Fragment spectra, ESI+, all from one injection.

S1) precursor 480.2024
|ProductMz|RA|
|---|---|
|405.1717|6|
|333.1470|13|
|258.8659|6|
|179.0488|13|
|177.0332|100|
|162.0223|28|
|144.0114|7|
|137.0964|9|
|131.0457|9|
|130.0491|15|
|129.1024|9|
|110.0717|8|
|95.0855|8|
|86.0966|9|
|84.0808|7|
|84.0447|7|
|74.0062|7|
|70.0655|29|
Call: By mass alone: 137.0964 C9H13O+, 129.1024 C6H13N2O+, 110.0717 C5H8N3+, 95.0855 C7H11+, 86.0966 C5H12N+, 84.0808 C5H10N+, 84.0447 C4H6NO+, 70.0655 C4H8N+. Possible markers: 70.0655 (proline immonium). tR 170 s.

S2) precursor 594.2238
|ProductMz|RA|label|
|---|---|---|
|288.0651|28|C18H10NO3+|
|256.0924|4||
|181.0609|20||
|163.0601|13|C6H11O5+|
|145.0497|46|C6H9O4+|
|137.0458|12||
|127.0390|23|C6H7O3+|
|97.0287|16|C5H5O2+|
|91.0389|5|C3H7O3+|
|90.0550|100||
|85.0286|62|C4H5O2+|
Call: The ion is C21H40NO18+. Likely class: Organooxygen compounds. This scan alone may not settle the call. Estimated probability 0.91. tR 20 s.

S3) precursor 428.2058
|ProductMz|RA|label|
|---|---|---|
|428.2058|7|C17H35NO9P+ precursor|
|184.0735|100|C5H15NO4P+|
|129.1027|6||
|104.1071|74|C5H14NO+|
|86.0966|23|C5H12N+|
|70.0654|14|C4H8N+|
Call: Likely the lipid LPC 9:1;O2 (C17H34NO9P, [M+H]+). Estimated probability 0.77. tR 159 s.

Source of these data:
Species: Mus musculus
Instrument: Q Exactive
Extract: methanol-water (1:1)
Material: liver
Method: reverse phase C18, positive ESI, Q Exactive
Dataset: ABX 3D Mouse Plates 1-16
Keywords: 3DMouse
